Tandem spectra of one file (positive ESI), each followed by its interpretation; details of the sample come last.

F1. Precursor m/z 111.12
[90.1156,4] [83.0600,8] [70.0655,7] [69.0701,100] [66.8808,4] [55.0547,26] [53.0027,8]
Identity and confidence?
Unassigned. Eluted at 4.7 min.

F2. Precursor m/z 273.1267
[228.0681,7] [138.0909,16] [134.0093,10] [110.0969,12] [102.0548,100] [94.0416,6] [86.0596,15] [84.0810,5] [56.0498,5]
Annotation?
Low-mass fragments fit 138.0909 C8H12NO+, 110.0969 C7H12N+, 102.0548 C4H8NO2+, 84.0810 C5H10N+. Eluted at 4.9 min.

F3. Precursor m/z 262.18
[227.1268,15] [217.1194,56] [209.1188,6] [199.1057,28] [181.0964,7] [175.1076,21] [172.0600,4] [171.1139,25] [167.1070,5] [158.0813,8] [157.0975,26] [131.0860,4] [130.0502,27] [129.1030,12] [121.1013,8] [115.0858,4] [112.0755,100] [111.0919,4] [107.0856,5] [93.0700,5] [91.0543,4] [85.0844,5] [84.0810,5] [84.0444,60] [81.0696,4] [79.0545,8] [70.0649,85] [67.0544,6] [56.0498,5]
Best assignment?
Low-mass fragments fit 167.1070 C10H15O2+, 121.1013 C9H13+, 112.0755 C6H10NO+, 107.0856 C8H11+, 93.0700 C7H9+, 84.0810 C5H10N+, 84.0444 C4H6NO+, 79.0545 C6H7+, 70.0649 C4H8N+, 67.0544 C5H7+. Eluted at 4.9 min.

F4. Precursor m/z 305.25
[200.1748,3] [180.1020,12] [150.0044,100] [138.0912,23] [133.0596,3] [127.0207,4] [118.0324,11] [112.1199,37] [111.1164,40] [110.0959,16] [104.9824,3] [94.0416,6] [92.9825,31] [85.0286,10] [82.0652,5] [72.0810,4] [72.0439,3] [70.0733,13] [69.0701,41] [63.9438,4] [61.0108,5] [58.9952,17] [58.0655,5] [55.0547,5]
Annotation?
Low-mass fragments fit 85.0286 C4H5O2+, 69.0701 C5H9+, 58.0655 C3H8N+, 55.0547 C4H7+. Eluted at 4.8 min.

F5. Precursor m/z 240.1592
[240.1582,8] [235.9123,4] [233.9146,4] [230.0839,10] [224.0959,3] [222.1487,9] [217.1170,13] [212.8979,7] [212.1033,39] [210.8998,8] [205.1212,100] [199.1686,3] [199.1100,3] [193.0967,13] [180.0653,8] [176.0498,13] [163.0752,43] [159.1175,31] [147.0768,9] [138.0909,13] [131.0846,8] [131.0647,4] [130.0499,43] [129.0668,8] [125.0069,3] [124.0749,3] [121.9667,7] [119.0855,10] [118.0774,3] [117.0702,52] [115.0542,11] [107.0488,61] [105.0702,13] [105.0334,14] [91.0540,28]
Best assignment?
Low-mass fragments fit 138.0909 C8H12NO+, 130.0499 C5H8NO3+, 119.0855 C9H11+, 107.0488 C7H7O+, 105.0702 C8H9+, 91.0540 C7H7+. Eluted at 4.9 min.

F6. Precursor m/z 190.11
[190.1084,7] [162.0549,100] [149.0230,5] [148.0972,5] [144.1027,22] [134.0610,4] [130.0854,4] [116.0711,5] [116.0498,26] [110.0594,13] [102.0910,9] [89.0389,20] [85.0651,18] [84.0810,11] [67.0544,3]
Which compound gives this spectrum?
Low-mass fragments fit 116.0498 C8H6N+, 84.0810 C5H10N+. Eluted at 4.9 min.

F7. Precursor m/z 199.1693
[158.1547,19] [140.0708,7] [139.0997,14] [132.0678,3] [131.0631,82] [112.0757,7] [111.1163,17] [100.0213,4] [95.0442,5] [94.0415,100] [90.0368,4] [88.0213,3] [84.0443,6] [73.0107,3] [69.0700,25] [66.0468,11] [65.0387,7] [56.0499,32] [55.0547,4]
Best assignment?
Low-mass fragments fit 69.0700 C5H9+. Eluted at 4.8 min.

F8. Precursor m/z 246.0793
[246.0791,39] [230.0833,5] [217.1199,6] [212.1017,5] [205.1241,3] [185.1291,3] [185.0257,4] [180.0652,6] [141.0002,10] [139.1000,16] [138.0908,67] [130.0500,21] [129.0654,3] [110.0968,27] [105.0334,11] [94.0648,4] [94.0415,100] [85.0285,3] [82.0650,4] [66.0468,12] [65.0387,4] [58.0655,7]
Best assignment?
Low-mass fragments fit 130.0500 C5H8NO3+, 110.0968 C7H12N+, 58.0655 C3H8N+. Eluted at 4.8 min.

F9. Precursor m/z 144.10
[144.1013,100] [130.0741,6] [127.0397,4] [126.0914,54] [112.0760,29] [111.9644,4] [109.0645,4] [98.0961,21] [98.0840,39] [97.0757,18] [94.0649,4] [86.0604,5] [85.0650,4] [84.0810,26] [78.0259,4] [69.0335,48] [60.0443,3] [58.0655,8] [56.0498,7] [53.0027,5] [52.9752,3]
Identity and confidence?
Low-mass fragments fit 126.0914 C7H12NO+, 98.0961 C6H12N+, 97.0757 C5H9N2+, 86.0604 C4H8NO+, 69.0335 C4H5O+, 60.0443 C2H6NO+. Eluted at 4.9 min.

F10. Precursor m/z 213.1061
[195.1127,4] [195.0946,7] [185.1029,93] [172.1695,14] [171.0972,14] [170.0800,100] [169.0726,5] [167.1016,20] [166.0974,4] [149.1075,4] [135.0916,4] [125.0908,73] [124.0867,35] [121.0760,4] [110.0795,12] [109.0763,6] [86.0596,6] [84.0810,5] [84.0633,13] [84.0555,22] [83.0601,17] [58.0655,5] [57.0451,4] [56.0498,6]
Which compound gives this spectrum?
The ion is C9H14N3O3+. What was isolated is the M+1 isotope of that ion. Eluted at 4.8 min.

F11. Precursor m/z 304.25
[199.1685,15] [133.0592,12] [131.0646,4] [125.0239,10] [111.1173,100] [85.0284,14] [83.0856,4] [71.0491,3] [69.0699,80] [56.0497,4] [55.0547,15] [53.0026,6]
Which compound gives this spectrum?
Low-mass fragments fit 85.0284 C4H5O2+, 69.0699 C5H9+, 55.0547 C4H7+. Eluted at 4.8 min.

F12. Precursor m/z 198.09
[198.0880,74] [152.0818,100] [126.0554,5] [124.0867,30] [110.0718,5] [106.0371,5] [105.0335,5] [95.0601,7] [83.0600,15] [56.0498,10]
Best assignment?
Low-mass fragments fit 56.0498 C3H6N+. Eluted at 4.7 min.

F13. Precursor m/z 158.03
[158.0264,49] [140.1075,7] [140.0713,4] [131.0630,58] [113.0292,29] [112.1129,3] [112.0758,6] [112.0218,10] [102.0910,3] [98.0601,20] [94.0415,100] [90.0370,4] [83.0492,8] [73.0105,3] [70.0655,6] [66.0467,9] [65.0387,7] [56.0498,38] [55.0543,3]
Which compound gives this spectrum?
Unassigned. Eluted at 4.9 min.

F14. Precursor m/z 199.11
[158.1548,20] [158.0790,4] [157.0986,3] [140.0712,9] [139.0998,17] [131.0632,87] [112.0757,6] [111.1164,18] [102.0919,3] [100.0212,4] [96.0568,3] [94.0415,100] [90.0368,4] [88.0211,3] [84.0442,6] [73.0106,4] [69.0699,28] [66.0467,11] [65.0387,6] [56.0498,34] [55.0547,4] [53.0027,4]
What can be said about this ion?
Low-mass fragments fit 111.1164 C8H15+, 69.0699 C5H9+, 65.0387 C5H5+, 56.0498 C3H6N+. Eluted at 4.7 min.

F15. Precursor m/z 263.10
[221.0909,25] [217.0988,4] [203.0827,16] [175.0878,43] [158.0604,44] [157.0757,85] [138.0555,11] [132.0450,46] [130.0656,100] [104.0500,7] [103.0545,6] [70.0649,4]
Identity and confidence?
Low-mass fragments fit 103.0545 C8H7+. Eluted at 4.9 min.

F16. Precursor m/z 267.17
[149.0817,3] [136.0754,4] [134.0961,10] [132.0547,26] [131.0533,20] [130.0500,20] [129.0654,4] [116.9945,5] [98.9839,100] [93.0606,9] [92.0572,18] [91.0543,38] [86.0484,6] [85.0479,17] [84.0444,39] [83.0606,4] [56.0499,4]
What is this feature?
Low-mass fragments fit 134.0961 C9H12N+, 130.0500 C5H8NO3+, 91.0543 C7H7+, 84.0444 C4H6NO+. Eluted at 4.8 min.

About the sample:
Organism: Homo sapiens
Mass spectrometer: Q Exactive
Study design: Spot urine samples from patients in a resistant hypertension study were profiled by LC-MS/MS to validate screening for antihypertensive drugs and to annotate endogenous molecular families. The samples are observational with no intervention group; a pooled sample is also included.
Extract: chloroform/methanol/water (1:3:1)
Smoking: ExSmoker
Material: urine
Clinical group: resistant hypertension patients
Method: pHILIC, Q Exactive, positive mode MS/MS
Project: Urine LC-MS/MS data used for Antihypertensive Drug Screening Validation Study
